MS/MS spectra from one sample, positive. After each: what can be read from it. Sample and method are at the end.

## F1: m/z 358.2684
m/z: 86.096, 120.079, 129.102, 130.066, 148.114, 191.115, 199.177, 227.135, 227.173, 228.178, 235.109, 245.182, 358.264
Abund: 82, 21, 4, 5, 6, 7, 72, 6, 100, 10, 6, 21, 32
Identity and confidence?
Composition C18H36N3O4+; not identified further. A better scan would help confirm this. (p = 0.94). RT = 179 s.
Peak assignments: 86.096: C5H12N+; 129.102: C6H13N2O+; 130.066: C9H8N+; 227.173: C12H23N2O2+
Possible structures for C18H35N3O4 [M+H]+ (probability): Leu-leu-leu, CC(C)CC(N)C(=O)NC(CC(C)C)C(=O)NC(CC(C)C)C(=O)O, p=0.15; Ile-Ile-Ile, CCC(C)C(N)C(=O)NC(C(=O)NC(C(=O)O)C(C)CC)C(C)CC, p=0.09; Leu-Ile-Ile, CCC(C)C(NC(=O)C(NC(=O)C(N)CC(C)C)C(C)CC)C(=O)O, p=0.05; Leu-Leu-Ile, CCC(C)C(NC(=O)C(CC(C)C)NC(=O)C(N)CC(C)C)C(=O)O, p=0.05; Leu-Ile-Leu, CCC(C)C(NC(=O)C(N)CC(C)C)C(=O)NC(CC(C)C)C(=O)O, p=0.04; something else, p=0.62

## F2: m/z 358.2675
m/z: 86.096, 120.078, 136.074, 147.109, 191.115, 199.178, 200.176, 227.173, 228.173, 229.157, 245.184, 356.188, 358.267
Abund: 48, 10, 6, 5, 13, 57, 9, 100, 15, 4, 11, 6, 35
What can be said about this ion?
Ion C18H36N3O4+, likely [M+H]+ of C18H35N3O4; structure open. (p = 0.96). RT = 179 s.
Peak assignments: 86.096: C5H12N+; 136.074: C8H10NO+; 199.178: C11H23N2O+; 200.176: C10H22N3O+; 227.173: C12H23N2O2+; 229.157: C16H21O+; 245.184: C12H25N2O3+; 358.267: C18H36N3O4+ precursor
Possible structures for C18H35N3O4 [M+H]+ (probability): Leu-leu-leu, CC(C)CC(N)C(=O)NC(CC(C)C)C(=O)NC(CC(C)C)C(=O)O, p=0.14; Ile-Ile-Ile, CCC(C)C(N)C(=O)NC(C(=O)NC(C(=O)O)C(C)CC)C(C)CC, p=0.04; Ile-Leu-Leu, CCC(C)C(N)C(=O)NC(CC(C)C)C(=O)NC(CC(C)C)C(=O)O, p=0.03; Leu-Ile-Leu, CCC(C)C(NC(=O)C(N)CC(C)C)C(=O)NC(CC(C)C)C(=O)O, p=0.03; something else, p=0.76

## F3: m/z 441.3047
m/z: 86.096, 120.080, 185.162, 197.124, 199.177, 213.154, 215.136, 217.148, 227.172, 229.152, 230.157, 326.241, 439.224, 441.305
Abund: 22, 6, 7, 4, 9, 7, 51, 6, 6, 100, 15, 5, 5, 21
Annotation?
Tentative composition C22H41N4O5+. A better scan would help confirm this. Some main peaks are unassigned, so the spectrum may be mixed. RT = 180 s

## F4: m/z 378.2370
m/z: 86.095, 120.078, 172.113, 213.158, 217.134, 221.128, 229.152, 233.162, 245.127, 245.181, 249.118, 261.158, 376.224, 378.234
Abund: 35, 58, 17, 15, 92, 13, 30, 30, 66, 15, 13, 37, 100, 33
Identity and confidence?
Tentative composition C20H32N3O4+. (p = 0.58). RT = 181 s.
Peak assignments: 86.095: C5H12N+; 172.113: C12H14N+; 213.158: C11H21N2O2+; 217.134: C13H17N2O+; 221.128: C12H17N2O2+; 245.127: C14H17N2O2+; 261.158: C15H21N2O2+

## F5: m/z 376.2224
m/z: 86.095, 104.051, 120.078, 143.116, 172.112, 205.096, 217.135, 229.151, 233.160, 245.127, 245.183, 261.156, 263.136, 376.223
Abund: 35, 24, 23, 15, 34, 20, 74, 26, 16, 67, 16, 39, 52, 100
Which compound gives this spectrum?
Tentative composition C20H30N3O4+. (p = 0.58). RT = 182 s.
Peak assignments: 86.095: C5H12N+; 104.051: C7H6N+; 172.112: C12H14N+; 205.096: C11H13N2O2+; 217.135: C13H17N2O+; 245.127: C14H17N2O2+; 263.136: C14H19N2O3+; 376.223: C20H30N3O4+ precursor
Possible structures for C20H29N3O4 [M+H]+ (probability): Phe-Pro-Ile, CCC(C)C(NC(=O)C1CCCN1C(=O)C(N)Cc1ccccc1)C(=O)O, p=0.31; Pro-Phe-Ile, CCC(C)C(NC(=O)C(Cc1ccccc1)NC(=O)C1CCCN1)C(=O)O, p=0.04; something else, p=0.65

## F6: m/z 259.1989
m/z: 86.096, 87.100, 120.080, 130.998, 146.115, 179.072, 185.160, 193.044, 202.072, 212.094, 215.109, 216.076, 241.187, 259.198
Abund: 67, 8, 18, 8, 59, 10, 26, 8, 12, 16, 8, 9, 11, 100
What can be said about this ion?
Losses from the precursor: H2O to 241.187. Low-mass fragments fit 86.096 C5H12N+. Often a marker: 86.096 (leucine or isoleucine immonium); isomers are possible. RT = 182 s

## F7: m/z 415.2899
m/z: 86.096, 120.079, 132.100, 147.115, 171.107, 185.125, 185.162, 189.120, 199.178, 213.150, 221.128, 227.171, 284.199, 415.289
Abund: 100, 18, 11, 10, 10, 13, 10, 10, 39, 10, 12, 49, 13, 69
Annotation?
Ion C20H39N4O5+, likely [M+H]+ of C20H38N4O5; structure open. A better scan would help confirm this. (p = 0.74). RT = 182 s.
Peak assignments: 86.096: C5H12N+; 147.115: C11H15+; 199.178: C11H23N2O+; 221.128: C12H17N2O2+; 415.289: C20H39N4O5+ precursor

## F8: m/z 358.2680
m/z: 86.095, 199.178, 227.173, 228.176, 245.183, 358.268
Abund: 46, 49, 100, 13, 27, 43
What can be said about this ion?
Ion C18H36N3O4+, likely [M+H]+ of C18H35N3O4; structure open. (p = 0.99). RT = 185 s.
Peak assignments: 86.095: C5H12N+; 227.173: C12H23N2O2+; 245.183: C12H25N2O3+; 358.268: C18H36N3O4+ precursor
Possible structures for C18H35N3O4 [M+H]+ (probability): Leu-leu-leu, CC(C)CC(N)C(=O)NC(CC(C)C)C(=O)NC(CC(C)C)C(=O)O, p=0.14; Ile-Ile-Ile, CCC(C)C(N)C(=O)NC(C(=O)NC(C(=O)O)C(C)CC)C(C)CC, p=0.04; Ile-Leu-Leu, CCC(C)C(N)C(=O)NC(CC(C)C)C(=O)NC(CC(C)C)C(=O)O, p=0.03; Leu-Ile-Leu, CCC(C)C(NC(=O)C(N)CC(C)C)C(=O)NC(CC(C)C)C(=O)O, p=0.03; something else, p=0.76

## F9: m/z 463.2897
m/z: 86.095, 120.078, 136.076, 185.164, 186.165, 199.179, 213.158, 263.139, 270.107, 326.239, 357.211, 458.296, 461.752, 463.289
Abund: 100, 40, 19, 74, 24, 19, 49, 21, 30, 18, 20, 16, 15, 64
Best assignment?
Tentative composition C22H40N4NaO5+. Another ion of the same compound would help confirm this. (p = 0.75). RT = 185 s.
Peak assignments: 86.095: C5H12N+; 136.076: C8H10NO+; 185.164: C10H21N2O+; 199.179: C11H23N2O+; 326.239: C15H33N3NaO3+; 463.289: C22H40N4NaO5+ precursor

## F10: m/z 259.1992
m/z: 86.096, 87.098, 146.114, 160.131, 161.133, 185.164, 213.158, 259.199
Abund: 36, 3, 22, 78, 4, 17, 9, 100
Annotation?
Tentative composition C13H27N2O3+. A better scan would help confirm this. RT = 186 s

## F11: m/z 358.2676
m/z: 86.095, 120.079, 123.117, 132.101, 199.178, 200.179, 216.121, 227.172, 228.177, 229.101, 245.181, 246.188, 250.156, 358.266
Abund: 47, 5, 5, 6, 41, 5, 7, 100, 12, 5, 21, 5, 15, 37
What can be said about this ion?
Composition C18H36N3O4+; not identified further. RT = 186 s

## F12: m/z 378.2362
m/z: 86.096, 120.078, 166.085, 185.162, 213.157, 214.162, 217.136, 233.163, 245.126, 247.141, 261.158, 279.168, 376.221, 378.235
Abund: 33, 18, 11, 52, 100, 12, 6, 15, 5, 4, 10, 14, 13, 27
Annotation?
Composition C20H32N3O4+; not identified further. Some main peaks are unassigned, so the spectrum may be mixed. RT = 186 s

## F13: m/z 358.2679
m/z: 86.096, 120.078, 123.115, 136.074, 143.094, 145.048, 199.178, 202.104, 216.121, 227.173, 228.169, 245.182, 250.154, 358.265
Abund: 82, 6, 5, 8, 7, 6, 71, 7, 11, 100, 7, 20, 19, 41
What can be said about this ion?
Ion C18H36N3O4+, likely [M+H]+ of C18H35N3O4; structure open. (p = 0.96). RT = 187 s.
Peak assignments: 86.096: C5H12N+; 136.074: C8H10NO+; 216.121: C10H18NO4+; 227.173: C12H23N2O2+; 228.169: C11H22N3O2+
Possible structures for C18H35N3O4 [M+H]+ (probability): Leu-leu-leu, CC(C)CC(N)C(=O)NC(CC(C)C)C(=O)NC(CC(C)C)C(=O)O, p=0.14; Ile-Ile-Ile, CCC(C)C(N)C(=O)NC(C(=O)NC(C(=O)O)C(C)CC)C(C)CC, p=0.04; Ile-Leu-Leu, CCC(C)C(N)C(=O)NC(CC(C)C)C(=O)NC(CC(C)C)C(=O)O, p=0.03; Leu-Ile-Leu, CCC(C)C(NC(=O)C(N)CC(C)C)C(=O)NC(CC(C)C)C(=O)O, p=0.03; something else, p=0.76

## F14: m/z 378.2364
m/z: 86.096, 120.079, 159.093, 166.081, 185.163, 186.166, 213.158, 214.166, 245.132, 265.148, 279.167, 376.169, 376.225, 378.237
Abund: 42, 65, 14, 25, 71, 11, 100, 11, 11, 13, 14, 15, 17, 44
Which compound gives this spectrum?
Tentatively Val-Leu-Phe, CC(C)CC(NC(=O)C(N)C(C)C)C(=O)NC(Cc1ccccc1)C(=O)O or a related isomer (C20H31N3O4, [M+H]+). Likely class: Polypeptides. (p = 0.50). RT = 187 s.
Peak assignments: 86.096: C5H12N+; 120.079: C8H10N+; 159.093: C10H11N2+; 166.081: C4H12N3O4+; 213.158: C11H21N2O2+; 245.132: C19H17+; 279.167: C15H23N2O3+; 378.237: C20H32N3O4+ precursor
Possible structures for C20H31N3O4 [M+H]+ (probability): Leu-Val-Phe, CC(C)CC(N)C(=O)NC(C(=O)NC(Cc1ccccc1)C(=O)O)C(C)C, p=0.15; Ile-Val-Phe, CCC(C)C(N)C(=O)NC(C(=O)NC(Cc1ccccc1)C(=O)O)C(C)C, p=0.08; Val-Ile-Phe, CCC(C)C(NC(=O)C(N)C(C)C)C(=O)NC(Cc1ccccc1)C(=O)O, p=0.05; Val-Leu-Phe, CC(C)CC(NC(=O)C(N)C(C)C)C(=O)NC(Cc1ccccc1)C(=O)O, p=0.04; something else, p=0.68

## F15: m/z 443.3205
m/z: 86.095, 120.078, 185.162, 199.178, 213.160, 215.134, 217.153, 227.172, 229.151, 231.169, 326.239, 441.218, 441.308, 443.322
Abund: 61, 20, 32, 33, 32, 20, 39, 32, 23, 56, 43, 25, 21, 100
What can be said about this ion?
Ion C22H43N4O5+, likely [M+H]+ of C22H42N4O5; structure open. A better scan would help confirm this. (p = 0.91). RT = 187 s.
Peak assignments: 86.095: C5H12N+; 120.078: C3H10N3O2+; 199.178: C11H23N2O+; 213.160: C11H21N2O2+; 217.153: C10H21N2O3+; 231.169: C11H23N2O3+; 443.322: C22H43N4O5+ precursor

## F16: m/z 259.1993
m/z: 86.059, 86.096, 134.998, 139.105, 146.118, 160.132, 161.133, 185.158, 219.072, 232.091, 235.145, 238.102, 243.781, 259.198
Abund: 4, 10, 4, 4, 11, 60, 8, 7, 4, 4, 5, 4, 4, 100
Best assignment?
Low-mass fragments fit 86.096 C5H12N+, 86.059 C4H8NO+. Often a marker: 86.096 (leucine or isoleucine immonium); isomers are possible. Ranked ion formulas (unconfirmed): C13H27N2O3+ (43% of fragment height). RT = 188 s

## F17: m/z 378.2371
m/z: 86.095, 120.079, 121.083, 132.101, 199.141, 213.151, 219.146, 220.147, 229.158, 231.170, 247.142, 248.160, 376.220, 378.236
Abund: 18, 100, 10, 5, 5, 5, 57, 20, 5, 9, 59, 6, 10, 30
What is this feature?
Tentatively Phe-Leu-Val, CC(C)CC(NC(=O)C(N)Cc1ccccc1)C(=O)NC(C(=O)O)C(C)C or a related isomer (C20H31N3O4, [M+H]+). (p = 0.52). RT = 190 s.
Peak assignments: 132.101: C6H14NO2+; 229.158: C16H21O+; 231.170: C11H23N2O3+; 247.142: C14H19N2O2+; 248.160: C10H22N3O4+; 378.236: C20H32N3O4+ precursor

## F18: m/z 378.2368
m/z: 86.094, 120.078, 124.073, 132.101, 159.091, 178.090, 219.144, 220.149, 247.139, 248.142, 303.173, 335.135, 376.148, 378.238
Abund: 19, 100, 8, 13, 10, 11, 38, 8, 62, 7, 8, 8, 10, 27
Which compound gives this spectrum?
Ion C20H32N3O4+, likely [M+H]+ of C20H31N3O4; structure open. (p = 0.71). RT = 193 s.
Peak assignments: 132.101: C6H14NO2+; 159.091: C10H11N2+; 378.238: C20H32N3O4+ precursor
Possible structures for C20H31N3O4 [M+H]+ (probability): Phe-Val-Leu, CC(C)CC(NC(=O)C(NC(=O)C(N)Cc1ccccc1)C(C)C)C(=O)O, p=0.19; Phe-Val-Ile, CCC(C)C(NC(=O)C(NC(=O)C(N)Cc1ccccc1)C(C)C)C(=O)O, p=0.05; something else, p=0.76

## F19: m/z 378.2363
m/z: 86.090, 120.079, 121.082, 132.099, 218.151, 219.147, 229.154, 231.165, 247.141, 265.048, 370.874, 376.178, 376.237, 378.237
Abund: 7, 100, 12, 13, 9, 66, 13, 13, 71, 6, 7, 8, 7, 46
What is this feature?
Ion C20H32N3O4+, likely [M+H]+ of C20H31N3O4; structure open. (p = 0.83). RT = 193 s.
Peak assignments: 120.079: C8H10N+; 229.154: C11H21N2O3+; 247.141: C14H19N2O2+; 378.237: C20H32N3O4+ precursor
Possible structures for C20H31N3O4 [M+H]+ (probability): Phe-Val-Leu, CC(C)CC(NC(=O)C(NC(=O)C(N)Cc1ccccc1)C(C)C)C(=O)O, p=0.21; Phe-Val-Ile, CCC(C)C(NC(=O)C(NC(=O)C(N)Cc1ccccc1)C(C)C)C(=O)O, p=0.09; something else, p=0.70

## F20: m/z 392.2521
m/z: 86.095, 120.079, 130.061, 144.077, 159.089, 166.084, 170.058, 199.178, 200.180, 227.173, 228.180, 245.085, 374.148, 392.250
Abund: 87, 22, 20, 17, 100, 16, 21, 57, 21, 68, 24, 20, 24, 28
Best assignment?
Ion C21H34N3O4+, likely [M+H]+ of C21H33N3O4; structure open. A better scan would help confirm this. (p = 0.70). RT = 194 s.
Peak assignments: 86.095: C5H12N+; 120.079: C8H10N+; 130.061: C4H8N3O2+; 144.077: C5H10N3O2+; 227.173: C12H23N2O2+; 392.250: C21H34N3O4+ precursor
Possible structures for C21H33N3O4 [M+H]+ (probability): Leu-Leu-Phe, CC(C)CC(N)C(=O)NC(CC(C)C)C(=O)NC(Cc1ccccc1)C(=O)O, p=0.07; Ile-Phe-Ile, CCC(C)C(N)C(=O)NC(Cc1ccccc1)C(=O)NC(C(=O)O)C(C)CC, p=0.06; Ile-Phe-Leu, CCC(C)C(N)C(=O)NC(Cc1ccccc1)C(=O)NC(CC(C)C)C(=O)O, p=0.05; Ile-Leu-Phe, CCC(C)C(N)C(=O)NC(CC(C)C)C(=O)NC(Cc1ccccc1)C(=O)O, p=0.05; Ile-Ile-Phe, CCC(C)C(N)C(=O)NC(C(=O)NC(Cc1ccccc1)C(=O)O)C(C)CC, p=0.03; something else, p=0.74

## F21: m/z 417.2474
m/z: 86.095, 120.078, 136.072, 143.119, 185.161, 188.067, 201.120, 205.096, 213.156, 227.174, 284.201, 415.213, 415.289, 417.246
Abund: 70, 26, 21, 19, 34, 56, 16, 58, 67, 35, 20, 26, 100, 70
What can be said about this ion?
Ion C22H33N4O4+, likely [M+H]+ of C22H32N4O4; structure open. A better scan would help confirm this. (p = 0.82). RT = 194 s.
Peak assignments: 86.095: C5H12N+; 120.078: C3H10N3O2+; 136.072: C3H10N3O3+; 143.119: C7H15N2O+; 188.067: C6H10N3O4+; 205.096: C11H13N2O2+; 227.174: C12H23N2O2+; 284.201: C19H26NO+; 417.246: C22H33N4O4+ precursor
Possible structures for C22H32N4O4 [M+H]+ (probability): CC(C)CC(NC(=O)C(NC(=O)C(N)Cc1c[nH]c2ccccc12)C(C)C)C(=O)O, p=0.11; CCC(C)C(NC(=O)C(NC(=O)C(N)Cc1c[nH]c2ccccc12)C(C)C)C(=O)O, p=0.08; something else, p=0.81

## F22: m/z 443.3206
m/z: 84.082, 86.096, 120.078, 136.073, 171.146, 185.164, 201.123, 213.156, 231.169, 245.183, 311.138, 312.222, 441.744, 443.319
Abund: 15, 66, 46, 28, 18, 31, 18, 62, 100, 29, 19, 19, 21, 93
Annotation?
Ion C22H43N4O5+, likely [M+H]+ of C22H42N4O5; structure open. A better scan would help confirm this. (p = 0.91). RT = 196 s.
Peak assignments: 84.082: C5H10N+; 86.096: C5H12N+; 185.164: C10H21N2O+; 201.123: C9H17N2O3+; 231.169: C11H23N2O3+; 443.319: C22H43N4O5+ precursor

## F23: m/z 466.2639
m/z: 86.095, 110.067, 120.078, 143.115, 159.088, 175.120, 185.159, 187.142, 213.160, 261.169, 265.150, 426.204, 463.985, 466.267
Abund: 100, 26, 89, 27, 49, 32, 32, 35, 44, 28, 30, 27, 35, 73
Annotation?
Low-mass fragments fit 86.095 C5H12N+. Often a marker: 86.095 (leucine or isoleucine immonium); isomers are possible. RT = 198 s

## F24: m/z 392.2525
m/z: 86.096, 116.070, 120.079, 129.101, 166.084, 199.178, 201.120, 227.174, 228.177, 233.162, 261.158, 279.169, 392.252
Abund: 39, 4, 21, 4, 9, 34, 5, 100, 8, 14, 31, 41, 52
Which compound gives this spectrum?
Tentatively Leu-Ile-Phe, CCC(C)C(NC(=O)C(N)CC(C)C)C(=O)NC(Cc1ccccc1)C(=O)O or a related isomer (C21H33N3O4, [M+H]+). Likely class: Polypeptides. (p = 0.52). RT = 200 s.
Peak assignments: 86.096: C5H12N+; 116.070: C5H10NO2+; 129.101: C6H13N2O+; 199.178: C11H23N2O+; 227.174: C12H23N2O2+; 261.158: C15H21N2O2+; 279.169: C15H23N2O3+; 392.252: C21H34N3O4+ precursor
Possible structures for C21H33N3O4 [M+H]+ (probability): Leu-Leu-Phe, CC(C)CC(N)C(=O)NC(CC(C)C)C(=O)NC(Cc1ccccc1)C(=O)O, p=0.14; Ile-Leu-Phe, CCC(C)C(N)C(=O)NC(CC(C)C)C(=O)NC(Cc1ccccc1)C(=O)O, p=0.05; Ile-Ile-Phe, CCC(C)C(N)C(=O)NC(C(=O)NC(Cc1ccccc1)C(=O)O)C(C)CC, p=0.04; Leu-Ile-Phe, CCC(C)C(NC(=O)C(N)CC(C)C)C(=O)NC(Cc1ccccc1)C(=O)O, p=0.03; something else, p=0.74

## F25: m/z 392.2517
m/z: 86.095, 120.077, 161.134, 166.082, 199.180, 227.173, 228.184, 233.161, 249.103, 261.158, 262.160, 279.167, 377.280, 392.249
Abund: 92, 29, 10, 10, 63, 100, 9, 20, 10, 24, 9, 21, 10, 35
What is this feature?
Tentatively Leu-Ile-Phe, CCC(C)C(NC(=O)C(N)CC(C)C)C(=O)NC(Cc1ccccc1)C(=O)O or a related isomer (C21H33N3O4, [M+H]+). Likely class: Polypeptides. (p = 0.52). RT = 201 s.
Peak assignments: 86.095: C5H12N+; 120.077: C3H10N3O2+; 166.082: C4H12N3O4+; 199.180: C11H23N2O+; 227.173: C12H23N2O2+; 261.158: C15H21N2O2+; 279.167: C15H23N2O3+
Possible structures for C21H33N3O4 [M+H]+ (probability): Leu-Leu-Phe, CC(C)CC(N)C(=O)NC(CC(C)C)C(=O)NC(Cc1ccccc1)C(=O)O, p=0.14; Ile-Leu-Phe, CCC(C)C(N)C(=O)NC(CC(C)C)C(=O)NC(Cc1ccccc1)C(=O)O, p=0.05; Ile-Ile-Phe, CCC(C)C(N)C(=O)NC(C(=O)NC(Cc1ccccc1)C(=O)O)C(C)CC, p=0.04; Leu-Ile-Phe, CCC(C)C(NC(=O)C(N)CC(C)C)C(=O)NC(Cc1ccccc1)C(=O)O, p=0.03; something else, p=0.74

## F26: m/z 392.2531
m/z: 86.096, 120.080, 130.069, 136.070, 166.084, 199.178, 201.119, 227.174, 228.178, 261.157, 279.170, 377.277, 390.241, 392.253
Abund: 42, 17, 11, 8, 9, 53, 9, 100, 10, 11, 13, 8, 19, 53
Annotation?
Tentatively Leu-Ile-Phe, CCC(C)C(NC(=O)C(N)CC(C)C)C(=O)NC(Cc1ccccc1)C(=O)O or a related isomer (C21H33N3O4, [M+H]+). Likely class: Polypeptides. (p = 0.52). RT = 202 s.
Peak assignments: 86.096: C5H12N+; 120.080: C8H10N+; 136.070: C3H10N3O3+; 227.174: C12H23N2O2+; 261.157: C15H21N2O2+; 279.170: C15H23N2O3+; 392.253: C21H34N3O4+ precursor
Possible structures for C21H33N3O4 [M+H]+ (probability): Leu-Leu-Phe, CC(C)CC(N)C(=O)NC(CC(C)C)C(=O)NC(Cc1ccccc1)C(=O)O, p=0.14; Ile-Leu-Phe, CCC(C)C(N)C(=O)NC(CC(C)C)C(=O)NC(Cc1ccccc1)C(=O)O, p=0.05; Ile-Ile-Phe, CCC(C)C(N)C(=O)NC(C(=O)NC(Cc1ccccc1)C(=O)O)C(C)CC, p=0.04; Leu-Ile-Phe, CCC(C)C(NC(=O)C(N)CC(C)C)C(=O)NC(Cc1ccccc1)C(=O)O, p=0.03; something else, p=0.74

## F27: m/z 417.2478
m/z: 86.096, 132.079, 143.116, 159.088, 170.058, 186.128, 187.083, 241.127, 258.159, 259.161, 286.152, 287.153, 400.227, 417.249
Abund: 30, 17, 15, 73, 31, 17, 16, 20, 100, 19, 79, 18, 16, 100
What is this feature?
Tentatively CCC(C)C(NC(=O)C(NC(=O)C(N)Cc1c[nH]c2ccccc12)C(C)C)C(=O)O or a related isomer (C22H32N4O4, [M+H]+). (p = 0.51). RT = 205 s.
Peak assignments: 86.096: C5H12N+; 132.079: C9H10N+; 159.088: C5H11N4O2+; 186.128: C13H16N+; 187.083: C6H11N4O3+; 241.127: C10H17N4O3+; 258.159: C15H20N3O+; 286.152: C16H20N3O2+; 400.227: C22H30N3O4+; 417.249: C22H33N4O4+ precursor
Possible structures for C22H32N4O4 [M+H]+ (probability): CC(C)CC(NC(=O)C(NC(=O)C(N)Cc1c[nH]c2ccccc12)C(C)C)C(=O)O, p=0.14; CCC(C)C(NC(=O)C(NC(=O)C(N)Cc1c[nH]c2ccccc12)C(C)C)C(=O)O, p=0.10; something else, p=0.76

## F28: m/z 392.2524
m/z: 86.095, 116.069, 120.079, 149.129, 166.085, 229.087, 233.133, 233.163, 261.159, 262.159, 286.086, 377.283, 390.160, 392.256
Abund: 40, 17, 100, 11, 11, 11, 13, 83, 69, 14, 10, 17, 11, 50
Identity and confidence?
Ion C21H34N3O4+, likely [M+H]+ of C21H33N3O4; structure open. A better scan would help confirm this. (p = 0.76). RT = 206 s.
Peak assignments: 86.095: C5H12N+; 116.069: C5H10NO2+; 120.079: C8H10N+; 149.129: C6H17N2O2+; 166.085: C9H12NO2+; 233.133: C18H17+; 233.163: C14H21N2O+; 261.159: C15H21N2O2+; 262.159: C19H20N+; 392.256: C21H34N3O4+ precursor
Possible structures for C21H33N3O4 [M+H]+ (probability): Phe-Leu-Leu, CC(C)CC(NC(=O)C(CC(C)C)NC(=O)C(N)Cc1ccccc1)C(=O)O, p=0.16; Phe-Ile-Leu, CCC(C)C(NC(=O)C(N)Cc1ccccc1)C(=O)NC(CC(C)C)C(=O)O, p=0.11; Leu-Phe-Leu, CC(C)CC(N)C(=O)NC(Cc1ccccc1)C(=O)NC(CC(C)C)C(=O)O, p=0.06; Phe-Leu-Ile, CCC(C)C(NC(=O)C(CC(C)C)NC(=O)C(N)Cc1ccccc1)C(=O)O, p=0.05; Phe-Ile-Ile, CCC(C)C(NC(=O)C(NC(=O)C(N)Cc1ccccc1)C(C)CC)C(=O)O, p=0.03; something else, p=0.59

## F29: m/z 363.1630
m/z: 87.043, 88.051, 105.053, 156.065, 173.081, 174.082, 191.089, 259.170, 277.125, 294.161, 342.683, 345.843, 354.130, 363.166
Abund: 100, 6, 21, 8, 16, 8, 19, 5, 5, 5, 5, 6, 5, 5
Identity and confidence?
Tentatively CC(O)CC(=O)OC(C)CC(=O)OC(C)CC(=O)OC(C)CC(=O)O (C16H26O9, [M+H]+). A better scan would help confirm this. (p = 0.65). RT = 208 s.
Peak assignments: 87.043: C4H7O2+; 105.053: C4H9O3+; 173.081: C8H13O4+; 277.125: C12H21O7+; 363.166: C16H27O9+ precursor
Possible structures for C16H26O9 [M+H]+ (probability): CC(O)CC(=O)OC(C)CC(=O)OC(C)CC(=O)OC(C)CC(=O)O, p=0.65; something else, p=0.35

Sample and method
Species: Mus musculus
MS platform: maXis
Preparation in this study: Extracts of mouse samples analysed by LC-MS on a maXis qTOF; extraction solvent blanks included.
Data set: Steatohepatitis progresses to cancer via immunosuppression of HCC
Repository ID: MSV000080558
